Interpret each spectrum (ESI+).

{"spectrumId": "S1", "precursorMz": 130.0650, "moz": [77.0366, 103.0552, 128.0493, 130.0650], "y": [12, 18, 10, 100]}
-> Composition C9H8N+; not identified further. May be an in-source fragment. Eluted at 37 s.

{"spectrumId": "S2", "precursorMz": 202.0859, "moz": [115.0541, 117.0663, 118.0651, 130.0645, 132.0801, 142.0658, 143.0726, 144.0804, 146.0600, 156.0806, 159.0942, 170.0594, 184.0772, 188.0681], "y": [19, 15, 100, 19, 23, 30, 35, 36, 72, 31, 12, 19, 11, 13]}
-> Best ion formula, uncertain: C7H13ClN5+. Some main peaks are unassigned, so the spectrum may be mixed. Eluted at 57 s.

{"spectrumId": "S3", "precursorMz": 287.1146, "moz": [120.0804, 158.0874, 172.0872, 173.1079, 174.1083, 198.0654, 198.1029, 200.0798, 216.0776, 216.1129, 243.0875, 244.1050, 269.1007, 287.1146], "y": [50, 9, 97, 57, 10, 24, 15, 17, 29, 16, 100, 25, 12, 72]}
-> Likely 10-(2-hydroxyethyl)-7,8-dimethylbenzo[g]pteridine-2,4-dione, Cc1cc2nc3c(=O)[nH]c(=O)nc-3n(CCO)c2cc1C (C14H14N4O3, [M+H]+). Likely class: Pteridines and derivatives. (p = 0.76). Eluted at 178 s.
Structure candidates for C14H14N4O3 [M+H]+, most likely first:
  10-(2-hydroxyethyl)-7,8-dimethylbenzo[g]pteridine-2,4-dione, Cc1cc2nc3c(=O)[nH]c(=O)nc-3n(CCO)c2cc1C, p=0.76
  not listed, p=0.24
Peak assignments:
  287.1146 C14H15N4O3+ precursor
  243.0875 C12H11N4O2+ (C2H4O lost)
  216.1129 C12H14N3O+ (C2HNO2 lost)
  216.0776 C11H10N3O2+ (C3H5NO lost)
  198.1029 C12H12N3+ (C2H3NO3 lost)
  198.0654 C11H8N3O+ (C3H7NO2 lost)
  173.1079 C11H13N2+
  172.0872 C10H10N3+
  120.0804 C8H10N+

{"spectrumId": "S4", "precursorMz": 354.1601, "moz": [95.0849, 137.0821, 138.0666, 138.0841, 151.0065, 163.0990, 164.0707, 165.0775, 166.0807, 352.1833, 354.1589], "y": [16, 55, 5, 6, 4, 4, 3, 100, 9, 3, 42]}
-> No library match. Formula: undetermined. Low-mass fragments fit 137.0821 C6H9N4+, 95.0849 C7H11+. Eluted at 190 s.

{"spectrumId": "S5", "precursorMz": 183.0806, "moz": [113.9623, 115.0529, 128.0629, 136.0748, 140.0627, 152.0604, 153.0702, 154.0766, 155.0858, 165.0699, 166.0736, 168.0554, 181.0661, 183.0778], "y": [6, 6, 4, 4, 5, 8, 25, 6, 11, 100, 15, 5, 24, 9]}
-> Best ion formula, uncertain: C13H11O+. The call may need more than this one scan. (p = 0.82). Eluted at 209 s.
Peak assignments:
  165.0699 C13H9+ (H2O lost)
  155.0858 C12H11+ (CO lost)
  153.0702 C12H9+ (CH2O lost)

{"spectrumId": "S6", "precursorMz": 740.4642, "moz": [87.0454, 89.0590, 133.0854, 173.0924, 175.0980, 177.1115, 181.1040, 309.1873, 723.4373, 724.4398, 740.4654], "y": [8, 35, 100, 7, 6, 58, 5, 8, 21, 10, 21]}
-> [M+NH4]+ of C32H66O17; best candidate, uncertain: HO-PEG16-OH, OCCOCCOCCOCCOCCOCCOCCOCCOCCOCCOCCOCCOCCOCCOCCOCCO. Likely class: Organooxygen compounds. (p = 0.67). Eluted at 216 s.
Structure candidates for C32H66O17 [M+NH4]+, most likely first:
  HO-PEG16-OH, OCCOCCOCCOCCOCCOCCOCCOCCOCCOCCOCCOCCOCCOCCOCCOCCO, p=0.67
  not listed, p=0.33
Peak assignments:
  740.4654 C32H70NO17+ precursor
  723.4373 C32H67O17+ (NH3 lost)
  177.1115 C8H17O4+
  133.0854 C6H13O3+
  89.0590 C4H9O2+

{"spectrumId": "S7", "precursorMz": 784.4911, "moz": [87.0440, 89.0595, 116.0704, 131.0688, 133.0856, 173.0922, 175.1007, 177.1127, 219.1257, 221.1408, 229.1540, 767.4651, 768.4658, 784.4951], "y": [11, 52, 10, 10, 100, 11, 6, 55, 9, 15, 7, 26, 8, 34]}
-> Likely HO-PEG17-OH, OCCOCCOCCOCCOCCOCCOCCOCCOCCOCCOCCOCCOCCOCCOCCOCCOCCO (C34H70O18, [M+NH4]+). (p = 0.80). Eluted at 220 s.
Structure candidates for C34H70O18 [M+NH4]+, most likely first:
  HO-PEG17-OH, OCCOCCOCCOCCOCCOCCOCCOCCOCCOCCOCCOCCOCCOCCOCCOCCOCCO, p=0.80
  not listed, p=0.20
Peak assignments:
  784.4951 C34H74NO18+ precursor
  767.4651 C34H71O18+ (NH3 lost)
  221.1408 C13H19NO2+•
  177.1127 C8H17O4+ from *CCOCCOCCOCCO
  133.0856 C6H13O3+ from *CCOCCOCCO
  89.0595 C4H9O2+ from *CCOCCO
  87.0440 C4H7O2+

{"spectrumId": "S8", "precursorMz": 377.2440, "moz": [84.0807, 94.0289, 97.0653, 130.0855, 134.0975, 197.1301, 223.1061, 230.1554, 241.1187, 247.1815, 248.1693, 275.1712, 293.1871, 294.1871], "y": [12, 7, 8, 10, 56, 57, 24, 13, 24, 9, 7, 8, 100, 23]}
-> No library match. Formula: undetermined. Low-mass fragments fit 97.0653 C6H9O+, 94.0289 C5H4NO+, 84.0807 C5H10N+. Eluted at 222 s.

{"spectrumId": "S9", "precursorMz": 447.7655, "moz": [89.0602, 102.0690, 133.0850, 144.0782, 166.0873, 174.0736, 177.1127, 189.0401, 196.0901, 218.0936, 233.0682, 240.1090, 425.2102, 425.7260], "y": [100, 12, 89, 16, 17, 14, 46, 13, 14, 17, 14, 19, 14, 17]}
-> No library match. Formula: undetermined. Low-mass fragments fit 89.0602 C4H9O2+. Often a marker: 89.0602 (polyethylene glycol unit); isomers are possible. Eluted at 226 s.

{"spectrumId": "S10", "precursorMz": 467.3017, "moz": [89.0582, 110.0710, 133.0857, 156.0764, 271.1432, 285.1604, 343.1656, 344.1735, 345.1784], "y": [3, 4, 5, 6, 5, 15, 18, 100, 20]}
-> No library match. Formula: undetermined. Low-mass fragments fit 156.0764 C6H10N3O2+, 133.0857 C6H13O3+. Eluted at 230 s.

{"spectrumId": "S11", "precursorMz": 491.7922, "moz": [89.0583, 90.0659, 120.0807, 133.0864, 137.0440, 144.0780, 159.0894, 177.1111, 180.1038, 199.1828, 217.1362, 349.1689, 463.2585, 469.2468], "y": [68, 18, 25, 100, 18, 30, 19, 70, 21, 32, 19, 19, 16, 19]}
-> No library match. Formula: undetermined. Low-mass fragments fit 133.0864 C6H13O3+, 120.0807 C8H10N+. Often a marker: 133.0864 (polyethylene glycol unit), 120.0807 (phenylalanine immonium); isomers are possible. Eluted at 233 s.

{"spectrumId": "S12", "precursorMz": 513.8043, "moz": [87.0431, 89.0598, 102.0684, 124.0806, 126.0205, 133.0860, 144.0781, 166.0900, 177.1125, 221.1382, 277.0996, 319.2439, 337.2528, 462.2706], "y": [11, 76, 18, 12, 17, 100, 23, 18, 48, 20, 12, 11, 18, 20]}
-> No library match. Formula: undetermined. Low-mass fragments fit 133.0860 C6H13O3+, 89.0598 C4H9O2+. Often a marker: 133.0860 (polyethylene glycol unit), 89.0598 (polyethylene glycol unit); isomers are possible. Eluted at 235 s.

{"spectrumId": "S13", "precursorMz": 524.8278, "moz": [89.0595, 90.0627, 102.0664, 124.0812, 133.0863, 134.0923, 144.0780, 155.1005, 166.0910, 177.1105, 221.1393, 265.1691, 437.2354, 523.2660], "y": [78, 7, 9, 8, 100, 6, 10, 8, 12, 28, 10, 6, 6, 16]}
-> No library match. Formula: undetermined. Low-mass fragments fit 133.0863 C6H13O3+, 89.0595 C4H9O2+. Often a marker: 133.0863 (polyethylene glycol unit), 89.0595 (polyethylene glycol unit); isomers are possible. Eluted at 237 s.

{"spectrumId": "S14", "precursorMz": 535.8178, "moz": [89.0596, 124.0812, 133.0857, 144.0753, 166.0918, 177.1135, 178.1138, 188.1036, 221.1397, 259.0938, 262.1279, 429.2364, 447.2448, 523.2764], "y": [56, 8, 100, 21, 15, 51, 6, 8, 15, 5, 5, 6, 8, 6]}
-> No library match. Formula: undetermined. Low-mass fragments fit 133.0857 C6H13O3+, 89.0596 C4H9O2+. Often a marker: 133.0857 (polyethylene glycol unit), 89.0596 (polyethylene glycol unit); isomers are possible. Eluted at 237 s.

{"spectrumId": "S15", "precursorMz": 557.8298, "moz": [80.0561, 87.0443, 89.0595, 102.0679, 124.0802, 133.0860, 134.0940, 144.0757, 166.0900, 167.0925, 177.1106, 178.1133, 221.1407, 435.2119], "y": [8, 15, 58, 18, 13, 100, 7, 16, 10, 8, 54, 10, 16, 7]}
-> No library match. Formula: undetermined. Low-mass fragments fit 133.0860 C6H13O3+, 89.0595 C4H9O2+, 87.0443 C4H7O2+. Often a marker: 133.0860 (polyethylene glycol unit), 89.0595 (polyethylene glycol unit); isomers are possible. Eluted at 241 s.

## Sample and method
Organism or sample type: Acinonyx jubatus
Mass spectrometer: maXis
Sample: health: unhealthy (liver necrosis syndrome or other condition); treatment: Special Beef diet; material: feces
Data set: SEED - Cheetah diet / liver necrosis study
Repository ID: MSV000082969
